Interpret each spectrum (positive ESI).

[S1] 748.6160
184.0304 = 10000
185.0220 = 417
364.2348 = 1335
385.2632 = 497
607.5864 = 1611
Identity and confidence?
Best ion formula, uncertain: C42H87NO7P+. This scan alone may not settle the call. RT 3319 s.

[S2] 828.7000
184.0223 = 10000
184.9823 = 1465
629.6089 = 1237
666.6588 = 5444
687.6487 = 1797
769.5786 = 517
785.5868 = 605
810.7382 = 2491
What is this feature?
Best ion formula, uncertain: C52H94NO6+. RT 3329 s.
Assigned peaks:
- 184.0223 C7H6NO5+
- 687.6487 C45H85NO3+•

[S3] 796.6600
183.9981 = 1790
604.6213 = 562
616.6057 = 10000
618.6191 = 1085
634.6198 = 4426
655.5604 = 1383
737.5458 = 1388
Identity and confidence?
Ion formula C47H90NO8+; adduct and structure open. RT 3350 s.

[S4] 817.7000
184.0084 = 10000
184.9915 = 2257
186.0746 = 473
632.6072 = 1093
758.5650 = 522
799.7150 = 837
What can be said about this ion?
Best ion formula, uncertain: C47H96N2O6P+. What was isolated is the M+2 isotope of that ion. RT 3386 s.

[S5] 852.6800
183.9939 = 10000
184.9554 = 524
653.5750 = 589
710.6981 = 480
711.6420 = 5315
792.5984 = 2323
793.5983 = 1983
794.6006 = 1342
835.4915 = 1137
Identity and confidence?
Best ion formula, uncertain: C50H95NO7P+. This scan alone may not settle the call. RT 3401 s.
Assigned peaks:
- 710.6981 C45H92NO4+
- 792.5984 C47H85O7P+•
- 794.6006 C46H85NO7P+ loss of C4H10

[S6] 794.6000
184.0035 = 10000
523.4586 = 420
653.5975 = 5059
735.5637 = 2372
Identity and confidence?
Best ion formula, uncertain: C46H85NO7P+. This scan alone may not settle the call. RT 3420 s.

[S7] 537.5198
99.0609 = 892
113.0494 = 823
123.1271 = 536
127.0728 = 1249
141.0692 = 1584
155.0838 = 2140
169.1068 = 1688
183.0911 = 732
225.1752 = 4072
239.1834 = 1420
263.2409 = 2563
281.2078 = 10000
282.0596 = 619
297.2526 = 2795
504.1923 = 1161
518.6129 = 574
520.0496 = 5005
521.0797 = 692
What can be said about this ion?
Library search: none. No confident formula. Small ions: 169.1068 C7H13N4O+, 155.0838 C12H11+, 141.0692 C11H9+. RT 3425 s.

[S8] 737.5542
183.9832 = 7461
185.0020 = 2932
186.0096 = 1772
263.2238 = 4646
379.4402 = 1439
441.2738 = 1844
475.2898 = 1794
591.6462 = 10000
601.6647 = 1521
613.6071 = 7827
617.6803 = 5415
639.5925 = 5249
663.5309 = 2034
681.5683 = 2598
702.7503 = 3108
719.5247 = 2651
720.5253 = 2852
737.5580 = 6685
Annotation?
Best ion formula, uncertain: C42H78N2O6P+. This scan alone may not settle the call. RT 3432 s.

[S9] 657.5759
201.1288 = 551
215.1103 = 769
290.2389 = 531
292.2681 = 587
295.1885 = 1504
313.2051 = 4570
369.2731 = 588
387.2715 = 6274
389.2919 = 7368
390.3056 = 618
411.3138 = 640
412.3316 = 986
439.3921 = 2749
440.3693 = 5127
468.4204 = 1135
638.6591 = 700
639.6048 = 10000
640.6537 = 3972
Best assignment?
Ion formula C43H77O4+; adduct and structure open. This scan alone may not settle the call. Much of the strong signal is not assigned to this ion. RT 3456 s.

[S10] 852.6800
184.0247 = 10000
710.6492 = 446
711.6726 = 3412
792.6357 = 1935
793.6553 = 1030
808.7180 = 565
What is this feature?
Best ion formula, uncertain: C50H95NO7P+. This scan alone may not settle the call. RT 3458 s.

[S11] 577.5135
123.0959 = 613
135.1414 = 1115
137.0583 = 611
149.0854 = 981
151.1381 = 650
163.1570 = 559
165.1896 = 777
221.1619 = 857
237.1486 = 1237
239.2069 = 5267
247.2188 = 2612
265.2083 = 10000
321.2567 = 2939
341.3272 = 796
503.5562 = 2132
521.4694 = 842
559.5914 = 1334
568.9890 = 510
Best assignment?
Ion formula C37H69O4+; adduct and structure open. This scan alone may not settle the call. RT 3462 s.

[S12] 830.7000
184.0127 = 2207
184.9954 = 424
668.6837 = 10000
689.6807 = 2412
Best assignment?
Best ion formula, uncertain: C48H96NO9+. This scan alone may not settle the call. RT 3482 s.

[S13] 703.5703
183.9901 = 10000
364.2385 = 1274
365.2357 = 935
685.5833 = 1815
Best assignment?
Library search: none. Formula candidates: C39H80N2O6P+ 0.16. RT 3508 s.

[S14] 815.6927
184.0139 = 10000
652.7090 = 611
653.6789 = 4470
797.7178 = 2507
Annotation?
A weak lead: SM 42:1;O2, C47H95N2O6P, [M+H]+. RT 3544 s.
Assigned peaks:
- 184.0139 C7H7NO3P+

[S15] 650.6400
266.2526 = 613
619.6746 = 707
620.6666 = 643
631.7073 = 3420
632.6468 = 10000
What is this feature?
Likely inorganic or metal-containing ion. RT 3562 s.

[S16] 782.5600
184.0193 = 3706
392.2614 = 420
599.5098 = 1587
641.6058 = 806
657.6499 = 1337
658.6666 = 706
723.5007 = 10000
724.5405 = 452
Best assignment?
Best ion formula, uncertain: C42H82NNaO8P+. This scan alone may not settle the call. RT 3585 s.

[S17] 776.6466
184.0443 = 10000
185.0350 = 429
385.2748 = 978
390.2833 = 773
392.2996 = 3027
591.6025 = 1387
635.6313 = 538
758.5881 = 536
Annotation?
Best ion formula, uncertain: C44H91NO7P+. RT 3588 s.

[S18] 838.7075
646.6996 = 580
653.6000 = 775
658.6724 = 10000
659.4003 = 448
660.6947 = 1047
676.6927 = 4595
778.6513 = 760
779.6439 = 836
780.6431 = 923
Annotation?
Ion formula C50H96NO8+; adduct and structure open. This scan alone may not settle the call. RT 3589 s.

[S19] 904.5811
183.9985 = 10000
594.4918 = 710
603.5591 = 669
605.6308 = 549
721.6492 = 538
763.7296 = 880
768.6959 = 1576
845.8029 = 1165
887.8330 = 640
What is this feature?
Best ion formula, uncertain: C47H87NO13P+. This scan alone may not settle the call. RT 3606 s.
Assigned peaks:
- 183.9985 C3H7NO6P+
- 594.4918 C32H68NO8+

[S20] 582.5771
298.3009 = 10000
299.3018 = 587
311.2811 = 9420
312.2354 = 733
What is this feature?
Ion formula C37H76NO3+; adduct and structure open. This scan alone may not settle the call. RT 3615 s.

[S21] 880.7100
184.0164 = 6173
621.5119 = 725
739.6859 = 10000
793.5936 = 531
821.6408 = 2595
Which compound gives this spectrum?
Best ion formula, uncertain: C52H99NO7P+. This scan alone may not settle the call. RT 3621 s.

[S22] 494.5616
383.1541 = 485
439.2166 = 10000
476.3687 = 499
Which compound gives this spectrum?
Best ion formula, uncertain: C34H72N+. RT 3627 s.

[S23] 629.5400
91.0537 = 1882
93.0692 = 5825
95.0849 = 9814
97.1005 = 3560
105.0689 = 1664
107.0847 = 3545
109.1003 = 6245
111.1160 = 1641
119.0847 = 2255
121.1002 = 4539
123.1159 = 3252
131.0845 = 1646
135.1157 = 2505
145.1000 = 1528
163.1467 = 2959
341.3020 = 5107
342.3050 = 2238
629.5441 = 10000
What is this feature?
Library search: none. Formula candidates: C36H73N2O6+ 0.47. Small ions: 163.1467 C12H19+, 145.1000 C11H13+, 135.1157 C10H15+, 131.0845 C10H11+, 123.1159 C9H15+, 121.1002 C9H13+, 119.0847 C9H11+, 111.1160 C8H15+, 109.1003 C8H13+, 107.0847 C8H11+, 105.0689 C8H9+, 97.1005 C7H13+, 95.0849 C7H11+, 93.0692 C7H9+, 91.0537 C7H7+. RT 3638 s.

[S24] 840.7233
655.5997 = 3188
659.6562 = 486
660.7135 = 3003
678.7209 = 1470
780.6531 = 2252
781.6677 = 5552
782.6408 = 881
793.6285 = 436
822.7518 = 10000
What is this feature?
Ion formula C50H98NO8+; adduct and structure open. This scan alone may not settle the call. Much of the strong signal is not assigned to this ion. RT 3650 s.

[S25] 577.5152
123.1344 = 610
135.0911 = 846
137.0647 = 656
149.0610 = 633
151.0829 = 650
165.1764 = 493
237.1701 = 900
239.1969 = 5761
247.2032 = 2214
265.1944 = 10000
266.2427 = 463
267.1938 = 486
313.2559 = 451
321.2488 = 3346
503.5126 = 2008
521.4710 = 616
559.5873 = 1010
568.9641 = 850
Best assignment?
Best ion formula, uncertain: C37H69O4+. This scan alone may not settle the call. RT 3655 s.

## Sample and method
Species: Homo sapiens
Mass spectrometer: LTQ Orbitrap Velos
Preparation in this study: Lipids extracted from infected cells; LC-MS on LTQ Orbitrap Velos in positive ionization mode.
Treatment: mock infection
Method: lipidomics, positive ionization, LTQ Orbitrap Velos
Time: 60 h post-infection
Dose: MOI 5
Material: cells
Strain: 2B4
Title: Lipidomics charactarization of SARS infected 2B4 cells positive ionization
